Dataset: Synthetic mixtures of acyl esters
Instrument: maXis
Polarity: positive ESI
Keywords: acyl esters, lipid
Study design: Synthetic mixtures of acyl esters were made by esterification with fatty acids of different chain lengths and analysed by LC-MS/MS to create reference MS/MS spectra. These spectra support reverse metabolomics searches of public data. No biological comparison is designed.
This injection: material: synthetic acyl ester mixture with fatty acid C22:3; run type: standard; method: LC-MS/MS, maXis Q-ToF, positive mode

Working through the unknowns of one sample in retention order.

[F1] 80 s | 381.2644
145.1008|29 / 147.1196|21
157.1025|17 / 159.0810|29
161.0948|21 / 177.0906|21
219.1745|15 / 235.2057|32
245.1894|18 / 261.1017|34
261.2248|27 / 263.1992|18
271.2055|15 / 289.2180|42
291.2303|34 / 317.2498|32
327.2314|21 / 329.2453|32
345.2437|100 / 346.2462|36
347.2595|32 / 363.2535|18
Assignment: Ion C22H37O5+, likely [M+H]+ of C22H36O5; structure open.

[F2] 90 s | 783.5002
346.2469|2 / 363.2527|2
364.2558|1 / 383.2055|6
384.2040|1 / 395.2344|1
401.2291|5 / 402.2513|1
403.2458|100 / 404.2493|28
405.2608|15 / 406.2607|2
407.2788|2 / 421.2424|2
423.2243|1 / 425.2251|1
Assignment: Tentative composition C44H72NaO10+.

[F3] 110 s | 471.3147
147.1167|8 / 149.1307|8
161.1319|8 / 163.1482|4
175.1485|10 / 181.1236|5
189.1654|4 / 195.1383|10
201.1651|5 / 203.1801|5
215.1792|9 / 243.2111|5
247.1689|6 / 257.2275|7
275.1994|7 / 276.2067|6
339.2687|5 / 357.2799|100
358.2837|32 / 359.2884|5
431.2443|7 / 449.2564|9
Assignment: No confident match or formula.

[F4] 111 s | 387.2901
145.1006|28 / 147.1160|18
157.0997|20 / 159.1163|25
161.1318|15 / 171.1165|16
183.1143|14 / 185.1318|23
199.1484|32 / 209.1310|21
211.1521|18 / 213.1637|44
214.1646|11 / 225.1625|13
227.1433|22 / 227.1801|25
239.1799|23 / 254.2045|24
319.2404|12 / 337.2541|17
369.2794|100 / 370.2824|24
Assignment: Likely Cholic Acid, Methyl Ester, COC(=O)CCC(C)C1CCC2C3C(O)CC4CC(O)CCC4(C)C3CC(O)C12C or a close isomer (C25H42O5, [M+H-2H2O]+).
Possible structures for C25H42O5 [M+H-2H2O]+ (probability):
- Cholic Acid, Methyl Ester, COC(=O)CCC(C)C1CCC2C3C(O)CC4CC(O)CCC4(C)C3CC(O)C12C 23%
- none of these 77%

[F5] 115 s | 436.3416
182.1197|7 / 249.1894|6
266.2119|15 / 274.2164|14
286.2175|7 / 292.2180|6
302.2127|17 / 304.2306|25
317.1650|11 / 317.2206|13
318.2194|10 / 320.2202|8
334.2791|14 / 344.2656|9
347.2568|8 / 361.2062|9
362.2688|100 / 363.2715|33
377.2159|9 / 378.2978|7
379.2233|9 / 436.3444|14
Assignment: Tentative composition C26H46NO4+. This scan alone may not settle the call.

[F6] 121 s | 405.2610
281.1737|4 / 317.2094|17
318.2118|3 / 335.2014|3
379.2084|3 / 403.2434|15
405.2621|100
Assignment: Composition C22H38NaO5+; not identified further.

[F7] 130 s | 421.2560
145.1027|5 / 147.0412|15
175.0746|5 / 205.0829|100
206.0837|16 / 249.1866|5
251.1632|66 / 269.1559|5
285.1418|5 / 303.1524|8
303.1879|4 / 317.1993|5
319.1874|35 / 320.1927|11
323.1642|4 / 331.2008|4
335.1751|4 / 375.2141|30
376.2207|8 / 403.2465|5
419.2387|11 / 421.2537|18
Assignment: Precursor loses C2H6O to 375.2141.

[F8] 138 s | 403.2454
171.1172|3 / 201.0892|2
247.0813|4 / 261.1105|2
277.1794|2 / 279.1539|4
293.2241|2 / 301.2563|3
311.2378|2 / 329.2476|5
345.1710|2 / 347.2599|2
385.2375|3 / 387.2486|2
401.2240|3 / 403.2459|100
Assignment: Ion C22H36NaO5+, likely [M+Na]+ of C22H36O5; structure open.

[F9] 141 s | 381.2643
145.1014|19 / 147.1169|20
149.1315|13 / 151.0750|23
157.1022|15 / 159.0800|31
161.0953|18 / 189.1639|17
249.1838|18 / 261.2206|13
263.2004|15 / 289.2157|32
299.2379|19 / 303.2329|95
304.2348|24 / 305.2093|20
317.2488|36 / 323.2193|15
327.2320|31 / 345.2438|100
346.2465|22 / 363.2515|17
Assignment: Ion C22H37O5+, likely [M+H]+ of C22H36O5; structure open.

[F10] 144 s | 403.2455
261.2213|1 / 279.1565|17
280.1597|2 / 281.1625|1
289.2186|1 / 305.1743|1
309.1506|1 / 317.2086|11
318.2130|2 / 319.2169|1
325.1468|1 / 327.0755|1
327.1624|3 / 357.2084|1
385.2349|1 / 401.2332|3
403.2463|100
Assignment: Ion C22H36NaO5+, likely [M+Na]+ of C22H36O5; structure open.

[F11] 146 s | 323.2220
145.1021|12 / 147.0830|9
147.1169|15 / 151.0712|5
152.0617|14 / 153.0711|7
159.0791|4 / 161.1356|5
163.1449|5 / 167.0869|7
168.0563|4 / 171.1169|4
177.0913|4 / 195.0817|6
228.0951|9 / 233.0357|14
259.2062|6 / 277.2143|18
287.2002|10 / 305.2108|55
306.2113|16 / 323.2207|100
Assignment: Ion C19H31O4+, likely [M+H]+ of C19H30O4; structure open.

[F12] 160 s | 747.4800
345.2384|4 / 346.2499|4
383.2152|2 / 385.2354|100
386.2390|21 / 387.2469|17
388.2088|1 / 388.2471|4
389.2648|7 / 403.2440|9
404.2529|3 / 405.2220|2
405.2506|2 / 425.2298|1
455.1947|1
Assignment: Tentative composition C44H68NaO8+.

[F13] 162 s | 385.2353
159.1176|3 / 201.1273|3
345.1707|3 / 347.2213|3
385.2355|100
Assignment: Tentative composition C22H34NaO4+.

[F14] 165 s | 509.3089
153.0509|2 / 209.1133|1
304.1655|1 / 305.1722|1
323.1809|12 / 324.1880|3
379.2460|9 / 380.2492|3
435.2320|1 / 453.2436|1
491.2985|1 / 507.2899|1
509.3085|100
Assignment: Ion C26H46NaO8+, likely [M+Na]+ of C26H46O8; structure open.

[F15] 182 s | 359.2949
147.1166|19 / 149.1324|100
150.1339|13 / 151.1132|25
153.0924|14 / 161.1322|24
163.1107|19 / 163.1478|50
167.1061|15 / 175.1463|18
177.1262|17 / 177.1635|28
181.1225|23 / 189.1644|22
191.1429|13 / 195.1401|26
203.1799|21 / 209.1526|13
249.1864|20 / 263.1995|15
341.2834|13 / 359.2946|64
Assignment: Tentatively Lithocholic acid, CC(CCC(=O)O)C1CCC2C3CCC4CC(O)CCC4(C)C3CCC12C or a related isomer (C24H40O3, [M+H-H2O]+).

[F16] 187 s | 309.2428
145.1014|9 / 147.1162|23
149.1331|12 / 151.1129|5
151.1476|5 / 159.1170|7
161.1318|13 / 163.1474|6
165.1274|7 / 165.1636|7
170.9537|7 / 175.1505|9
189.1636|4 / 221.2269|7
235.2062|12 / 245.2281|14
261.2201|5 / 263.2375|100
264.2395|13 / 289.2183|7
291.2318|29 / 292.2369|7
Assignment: Ion C19H33O3+, likely [M+H]+ of C19H32O3; structure open.

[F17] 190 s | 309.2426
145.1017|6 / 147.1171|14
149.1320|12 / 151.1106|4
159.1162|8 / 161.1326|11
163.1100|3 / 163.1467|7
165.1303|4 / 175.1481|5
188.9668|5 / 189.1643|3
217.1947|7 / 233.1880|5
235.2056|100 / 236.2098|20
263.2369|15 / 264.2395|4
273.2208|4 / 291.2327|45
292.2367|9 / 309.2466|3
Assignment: Ion C19H33O3+, likely [M+H]+ of C19H32O3; structure open.

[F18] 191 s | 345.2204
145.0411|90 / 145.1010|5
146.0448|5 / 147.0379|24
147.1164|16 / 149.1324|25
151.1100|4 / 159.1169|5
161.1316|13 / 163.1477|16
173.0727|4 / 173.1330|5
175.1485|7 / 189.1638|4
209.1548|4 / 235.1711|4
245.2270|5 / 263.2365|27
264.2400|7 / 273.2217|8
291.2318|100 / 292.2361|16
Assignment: No annotation.

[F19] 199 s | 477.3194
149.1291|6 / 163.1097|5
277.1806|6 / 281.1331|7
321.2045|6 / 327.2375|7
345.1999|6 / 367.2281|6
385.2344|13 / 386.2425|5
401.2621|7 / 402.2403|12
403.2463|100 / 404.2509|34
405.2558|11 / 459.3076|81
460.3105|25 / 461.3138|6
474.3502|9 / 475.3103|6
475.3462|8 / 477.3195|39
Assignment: Tentative composition C26H46NaO6+.

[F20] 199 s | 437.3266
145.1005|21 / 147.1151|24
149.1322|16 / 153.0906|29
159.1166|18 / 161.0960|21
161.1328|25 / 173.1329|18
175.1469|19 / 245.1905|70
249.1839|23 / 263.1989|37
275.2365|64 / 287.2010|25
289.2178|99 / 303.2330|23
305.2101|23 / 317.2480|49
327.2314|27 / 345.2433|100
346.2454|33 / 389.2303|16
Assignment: Unassigned.

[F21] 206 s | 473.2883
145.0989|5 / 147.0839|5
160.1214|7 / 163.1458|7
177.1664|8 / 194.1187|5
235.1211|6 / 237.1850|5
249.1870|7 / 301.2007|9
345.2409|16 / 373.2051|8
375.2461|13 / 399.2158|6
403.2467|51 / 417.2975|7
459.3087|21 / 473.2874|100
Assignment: Tentative composition C26H42NaO6+. This scan alone may not settle the call.

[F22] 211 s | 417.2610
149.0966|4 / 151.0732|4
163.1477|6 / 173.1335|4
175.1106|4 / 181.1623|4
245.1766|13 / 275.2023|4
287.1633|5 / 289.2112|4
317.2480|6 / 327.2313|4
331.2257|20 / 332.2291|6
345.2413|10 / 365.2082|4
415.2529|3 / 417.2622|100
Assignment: Tentative composition C23H38NaO5+. This scan alone may not settle the call.
